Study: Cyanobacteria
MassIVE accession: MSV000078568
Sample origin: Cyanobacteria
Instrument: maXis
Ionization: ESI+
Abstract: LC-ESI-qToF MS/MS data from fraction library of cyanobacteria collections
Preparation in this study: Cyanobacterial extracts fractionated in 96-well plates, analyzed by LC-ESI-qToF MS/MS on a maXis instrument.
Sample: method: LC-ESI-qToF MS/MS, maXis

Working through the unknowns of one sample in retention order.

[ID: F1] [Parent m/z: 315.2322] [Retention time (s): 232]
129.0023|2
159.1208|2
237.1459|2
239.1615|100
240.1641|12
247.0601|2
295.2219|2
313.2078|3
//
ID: Best ion formula, uncertain: C21H31O2+. This scan alone may not settle the call. Some main peaks are unassigned, so the spectrum may be mixed.

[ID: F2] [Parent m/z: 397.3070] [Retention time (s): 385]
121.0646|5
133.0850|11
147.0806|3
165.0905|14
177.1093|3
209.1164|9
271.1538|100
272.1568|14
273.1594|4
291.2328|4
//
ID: Best ion formula, uncertain: C27H41O2+. This scan alone may not settle the call. Some main peaks are unassigned, so the spectrum may be mixed.

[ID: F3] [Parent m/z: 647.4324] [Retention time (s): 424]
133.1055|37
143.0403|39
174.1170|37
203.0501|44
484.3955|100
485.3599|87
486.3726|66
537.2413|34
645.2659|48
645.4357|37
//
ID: Best ion formula, uncertain: C32H64NaO11+. This ion alone may not settle the call.

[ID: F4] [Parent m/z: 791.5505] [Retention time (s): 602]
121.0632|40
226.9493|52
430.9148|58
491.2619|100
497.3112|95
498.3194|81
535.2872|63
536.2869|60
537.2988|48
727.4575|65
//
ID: Best ion formula, uncertain: C44H81NaO8P+. This ion alone may not settle the call.

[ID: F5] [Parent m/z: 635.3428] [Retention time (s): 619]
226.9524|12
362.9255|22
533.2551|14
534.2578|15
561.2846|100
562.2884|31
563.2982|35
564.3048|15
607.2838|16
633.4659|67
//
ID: Best ion formula, uncertain: C30H47N6O9+. This spectrum alone may not be enough to confirm it.

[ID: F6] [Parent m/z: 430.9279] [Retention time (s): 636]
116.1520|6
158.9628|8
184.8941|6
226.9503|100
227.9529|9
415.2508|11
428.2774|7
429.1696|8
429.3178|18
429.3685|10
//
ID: Likely inorganic or metal-containing ion. This scan alone may not settle the call.

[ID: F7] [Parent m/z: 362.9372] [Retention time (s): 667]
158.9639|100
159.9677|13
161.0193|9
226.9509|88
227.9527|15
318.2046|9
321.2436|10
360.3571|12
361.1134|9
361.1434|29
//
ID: Likely inorganic or metal-containing ion. This scan alone may not settle the call.

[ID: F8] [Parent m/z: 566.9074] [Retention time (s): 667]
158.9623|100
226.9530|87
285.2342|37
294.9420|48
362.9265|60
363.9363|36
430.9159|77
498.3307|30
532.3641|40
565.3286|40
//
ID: Likely inorganic or metal-containing ion. This scan alone may not settle the call.

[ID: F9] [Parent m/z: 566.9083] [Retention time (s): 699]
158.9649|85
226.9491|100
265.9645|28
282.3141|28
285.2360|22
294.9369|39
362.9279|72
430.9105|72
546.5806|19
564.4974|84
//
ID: Likely inorganic or metal-containing ion. This scan alone may not settle the call.

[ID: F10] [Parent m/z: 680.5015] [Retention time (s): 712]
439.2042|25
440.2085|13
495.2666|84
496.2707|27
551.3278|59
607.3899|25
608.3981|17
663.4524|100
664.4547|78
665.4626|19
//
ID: Likely inorganic or metal-containing ion. This scan alone may not settle the call.

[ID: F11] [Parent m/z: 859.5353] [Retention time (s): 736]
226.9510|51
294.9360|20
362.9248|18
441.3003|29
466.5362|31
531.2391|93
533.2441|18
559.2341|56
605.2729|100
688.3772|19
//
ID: Tentatively the lipid PI 36:4 (C45H79O13P, [M+H]+).
Fragment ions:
605.2729 C28H46O12P+

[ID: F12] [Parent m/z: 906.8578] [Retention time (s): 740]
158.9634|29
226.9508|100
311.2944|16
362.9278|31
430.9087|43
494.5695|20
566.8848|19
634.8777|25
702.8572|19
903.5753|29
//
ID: Best ion formula, uncertain: C57H112NO6+. This scan alone may not settle the call. Some main peaks are unassigned, so the spectrum may be mixed.

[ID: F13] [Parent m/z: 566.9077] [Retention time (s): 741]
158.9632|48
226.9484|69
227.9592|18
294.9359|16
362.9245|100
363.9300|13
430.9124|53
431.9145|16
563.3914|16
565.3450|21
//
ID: Likely inorganic or metal-containing ion. This scan alone may not settle the call.
